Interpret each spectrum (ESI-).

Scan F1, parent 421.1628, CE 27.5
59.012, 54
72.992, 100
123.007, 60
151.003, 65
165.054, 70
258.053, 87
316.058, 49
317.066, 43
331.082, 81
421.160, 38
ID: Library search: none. Formula: undetermined.

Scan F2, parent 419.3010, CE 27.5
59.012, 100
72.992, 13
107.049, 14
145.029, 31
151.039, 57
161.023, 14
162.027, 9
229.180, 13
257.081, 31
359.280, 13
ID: Best ion formula, uncertain: C22H43O7-.

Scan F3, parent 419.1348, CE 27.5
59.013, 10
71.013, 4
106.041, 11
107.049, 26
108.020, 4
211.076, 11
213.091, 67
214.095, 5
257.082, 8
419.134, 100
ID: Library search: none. Formula: undetermined. Losses from the precursor: C6H10O5 to 257.082. By mass alone: 108.020 C4H2N3O-, 106.041 C5H4N3-.

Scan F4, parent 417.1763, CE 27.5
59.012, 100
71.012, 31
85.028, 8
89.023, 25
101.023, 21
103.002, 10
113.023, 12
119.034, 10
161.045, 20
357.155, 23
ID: Best ion formula, uncertain: C19H29O10-. The call may need more than this one scan.

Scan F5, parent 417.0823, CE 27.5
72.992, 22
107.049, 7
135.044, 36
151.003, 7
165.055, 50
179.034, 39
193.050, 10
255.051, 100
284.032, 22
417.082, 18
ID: [M-H]- of C20H18O10; a weak lead is Cimicifugic acid D, O=C(C=Cc1ccc(O)c(O)c1)OC(C(=O)O)C(O)(Cc1ccc(O)cc1)C(=O)O or something close to it. Confidence 0.51.
Annotated peaks: 417.082: precursor; 284.032: C15H8O6-•; 255.051: C11H11O7-; 193.050: C10H9O4-; 179.034: C9H7O4-; 165.055: C9H9O3-
Possible structures for C20H18O10 [M-H]- (probability): Cimicifugic acid D, O=C(C=Cc1ccc(O)c(O)c1)OC(C(=O)O)C(O)(Cc1ccc(O)cc1)C(=O)O, p=15%; not listed, p=85%

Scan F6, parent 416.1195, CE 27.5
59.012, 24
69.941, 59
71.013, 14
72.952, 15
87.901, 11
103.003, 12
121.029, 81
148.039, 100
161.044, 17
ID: Best ion formula, uncertain: C17H22NO11-.

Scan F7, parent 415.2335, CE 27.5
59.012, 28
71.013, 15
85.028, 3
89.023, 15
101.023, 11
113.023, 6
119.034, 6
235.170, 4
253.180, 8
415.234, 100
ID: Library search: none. Formula: undetermined. Losses from the precursor: C6H10O5 to 253.180, C6H12O6 to 235.170.

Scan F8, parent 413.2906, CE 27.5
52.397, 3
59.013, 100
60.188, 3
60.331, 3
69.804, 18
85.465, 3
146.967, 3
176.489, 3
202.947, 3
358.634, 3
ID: Likely formula C23H42O6 ([M-H]-, ion C23H41O6-).

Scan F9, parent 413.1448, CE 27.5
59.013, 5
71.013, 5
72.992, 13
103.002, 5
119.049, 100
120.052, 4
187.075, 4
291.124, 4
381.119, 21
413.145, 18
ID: Likely formula C19H26O10 ([M-H]-, ion C19H25O10-).

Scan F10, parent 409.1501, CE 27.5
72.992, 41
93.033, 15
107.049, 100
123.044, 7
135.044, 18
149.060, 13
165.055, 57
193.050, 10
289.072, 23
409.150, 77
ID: Best ion formula, uncertain: C20H25O9-.

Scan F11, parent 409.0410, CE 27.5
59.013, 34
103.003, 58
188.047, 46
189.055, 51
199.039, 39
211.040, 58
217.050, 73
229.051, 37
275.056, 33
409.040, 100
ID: Best ion formula, uncertain: C17H13O12-. Confidence 0.66.
Annotated peaks: 409.040: precursor; 275.056: C14H11O6-; 229.051: C13H9O4-; 217.050: C12H9O4-; 211.040: C13H7O3-; 199.039: C12H7O3-; 189.055: C11H9O3-; 188.047: C11H8O3-•

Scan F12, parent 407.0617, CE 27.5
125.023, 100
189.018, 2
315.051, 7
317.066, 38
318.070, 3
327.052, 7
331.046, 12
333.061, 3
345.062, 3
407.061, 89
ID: Best ion formula, uncertain: C18H15O11-.

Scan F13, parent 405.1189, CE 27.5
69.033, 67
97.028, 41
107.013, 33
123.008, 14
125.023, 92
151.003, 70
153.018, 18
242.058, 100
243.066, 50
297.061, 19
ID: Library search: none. Formula: undetermined. Losses from the precursor: C6H10O5 to 243.066.

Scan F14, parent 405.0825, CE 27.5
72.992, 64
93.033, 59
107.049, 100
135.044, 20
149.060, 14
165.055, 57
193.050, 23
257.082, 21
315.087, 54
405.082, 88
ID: Best ion formula, uncertain: C19H17O10-.

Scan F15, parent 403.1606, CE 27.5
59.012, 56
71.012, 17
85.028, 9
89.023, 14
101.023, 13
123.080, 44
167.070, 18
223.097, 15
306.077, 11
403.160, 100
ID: Likely formula C18H28O10 ([M-H]-, ion C18H27O10-).

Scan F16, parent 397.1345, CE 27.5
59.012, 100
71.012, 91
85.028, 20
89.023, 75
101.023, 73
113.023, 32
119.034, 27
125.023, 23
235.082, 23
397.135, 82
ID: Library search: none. Formula: undetermined. Losses from the precursor: C6H10O5 to 235.082.

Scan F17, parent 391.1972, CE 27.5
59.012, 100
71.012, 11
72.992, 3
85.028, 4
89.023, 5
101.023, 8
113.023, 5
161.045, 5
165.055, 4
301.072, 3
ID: Best ion formula, uncertain: C18H31O9-. The call may need more than this one scan.

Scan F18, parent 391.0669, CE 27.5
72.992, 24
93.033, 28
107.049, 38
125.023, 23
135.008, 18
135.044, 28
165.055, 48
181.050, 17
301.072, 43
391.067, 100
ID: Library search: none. Formula: undetermined.

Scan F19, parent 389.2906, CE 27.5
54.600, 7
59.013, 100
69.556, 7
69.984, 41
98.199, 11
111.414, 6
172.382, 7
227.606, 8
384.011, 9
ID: Best ion formula, uncertain: C21H41O6-.

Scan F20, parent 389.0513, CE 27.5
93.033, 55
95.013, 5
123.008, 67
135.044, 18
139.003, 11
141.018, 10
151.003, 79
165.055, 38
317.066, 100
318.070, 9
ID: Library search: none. Formula candidates: C12H14N4O9P-, score 0.13.

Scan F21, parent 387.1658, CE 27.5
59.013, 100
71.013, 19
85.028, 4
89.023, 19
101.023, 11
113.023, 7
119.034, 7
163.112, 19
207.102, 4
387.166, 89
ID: Best ion formula, uncertain: C18H27O9-. The call may need more than this one scan.

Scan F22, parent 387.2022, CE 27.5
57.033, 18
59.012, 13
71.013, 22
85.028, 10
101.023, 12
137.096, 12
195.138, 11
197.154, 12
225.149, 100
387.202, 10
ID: Best ion formula, uncertain: C19H31O8-. The call may need more than this one scan. Confidence 0.70.
Annotated peaks: 387.202: precursor; 225.149: C13H21O3-; 197.154: C12H21O2-; 195.138: C12H19O2-

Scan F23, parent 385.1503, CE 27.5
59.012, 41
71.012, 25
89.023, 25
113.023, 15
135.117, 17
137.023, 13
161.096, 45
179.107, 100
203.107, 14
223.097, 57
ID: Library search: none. Formula: undetermined. Losses from the precursor: C6H10O5 to 223.097.

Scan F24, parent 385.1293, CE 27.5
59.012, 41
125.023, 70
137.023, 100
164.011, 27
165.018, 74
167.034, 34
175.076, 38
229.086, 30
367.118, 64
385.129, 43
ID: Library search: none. Formula: undetermined. Losses from the precursor: H2O to 367.118.

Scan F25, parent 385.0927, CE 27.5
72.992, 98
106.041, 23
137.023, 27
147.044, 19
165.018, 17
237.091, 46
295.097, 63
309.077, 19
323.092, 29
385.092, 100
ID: Likely formula C20H18O8 ([M-H]-, ion C20H17O8-).

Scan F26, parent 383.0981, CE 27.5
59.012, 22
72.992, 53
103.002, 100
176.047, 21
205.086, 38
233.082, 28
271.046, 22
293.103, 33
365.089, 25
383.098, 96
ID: Best ion formula, uncertain: C17H19O10-. Confidence 0.66.
Annotated peaks: 383.098: precursor; 293.103: C15H17O6- loss of C2H2O4; 271.046: C11H11O8-; 233.082: C13H13O4-; 205.086: C12H13O3-

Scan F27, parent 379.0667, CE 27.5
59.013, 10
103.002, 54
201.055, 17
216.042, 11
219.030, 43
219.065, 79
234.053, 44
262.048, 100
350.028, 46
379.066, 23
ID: Best ion formula, uncertain: C17H15O10-. Confidence 0.88.
Annotated peaks: 379.066: precursor; 350.028: C15H10O10-•; 262.048: C13H10O6-•; 234.053: C12H10O5-•; 219.065: C12H11O4-; 219.030: C11H7O5-; 216.042: C12H8O4-•; 201.055: C12H9O3-

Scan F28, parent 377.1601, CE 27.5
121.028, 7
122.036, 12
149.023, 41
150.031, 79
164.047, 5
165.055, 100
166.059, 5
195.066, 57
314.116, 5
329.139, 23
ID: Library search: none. Formula: undetermined. By mass alone: 150.031 C6H4N3O2-, 122.036 C5H4N3O-.

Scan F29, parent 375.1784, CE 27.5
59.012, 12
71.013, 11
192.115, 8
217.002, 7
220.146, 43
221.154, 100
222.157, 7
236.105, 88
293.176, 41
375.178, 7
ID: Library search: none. Formula: undetermined.

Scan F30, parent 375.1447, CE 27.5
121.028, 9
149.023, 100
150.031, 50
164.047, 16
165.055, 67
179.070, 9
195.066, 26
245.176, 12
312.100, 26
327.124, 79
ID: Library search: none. Formula: undetermined. By mass alone: 150.031 C6H4N3O2-.

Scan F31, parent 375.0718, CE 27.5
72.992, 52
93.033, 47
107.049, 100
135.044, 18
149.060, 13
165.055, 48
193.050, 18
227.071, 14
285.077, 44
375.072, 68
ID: Likely formula C18H16O9 ([M-H]-, ion C18H15O9-).

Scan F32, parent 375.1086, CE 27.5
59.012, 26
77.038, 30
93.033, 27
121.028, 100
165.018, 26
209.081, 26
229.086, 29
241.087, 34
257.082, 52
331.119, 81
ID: Best ion formula, uncertain: C19H19O8-. Confidence 0.81.
Annotated peaks: 331.119: C18H19O6- loss of CO2; 257.082: C15H13O4-; 241.087: C15H13O3-; 229.086: C14H13O3-; 209.081: C11H13O4-; 165.018: C8H5O4-

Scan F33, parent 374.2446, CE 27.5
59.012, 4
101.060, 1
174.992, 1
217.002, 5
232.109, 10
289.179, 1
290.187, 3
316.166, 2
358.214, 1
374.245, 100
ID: Likely formula C21H33N3O3 ([M-H]-, ion C21H32N3O3-). Class: Benzene and substituted derivatives. Confidence 0.80.
Annotated peaks: 374.245: precursor; 358.214: C20H28N3O3- loss of CH4; 316.166: C17H22N3O3- loss of C4H10; 290.187: C16H24N3O2- loss of C5H8O; 289.179: C16H23N3O2-•; 232.109: C12H14N3O2-
Possible structures for C21H33N3O3 [M-H]- (probability): CC(C)(C)C(=O)Nc1cc(NC(=O)C(C)(C)C)cc(NC(=O)C(C)(C)C)c1, p=47%; CC(C)(C)C(=O)Nc1ccc(NC(=O)C(C)(C)C)c(NC(=O)C(C)(C)C)c1, p=4%; N-[3,5-bis(2-methylbutanoylamino)phenyl]-2-methylbutanamide, CCC(C)C(=O)Nc1cc(NC(=O)C(C)CC)cc(NC(=O)C(C)CC)c1, p=4%; not listed, p=45%

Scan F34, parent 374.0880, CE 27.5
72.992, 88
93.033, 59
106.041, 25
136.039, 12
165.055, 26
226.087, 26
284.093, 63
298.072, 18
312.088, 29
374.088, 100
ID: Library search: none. Formula: undetermined. By mass alone: 106.041 C5H4N3-.

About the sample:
Study organism: Cheniella glauca
Instrument: Q Exactive
Title: Reference metabolome of Cheniella glauca, several tissues, redundant spectra removed
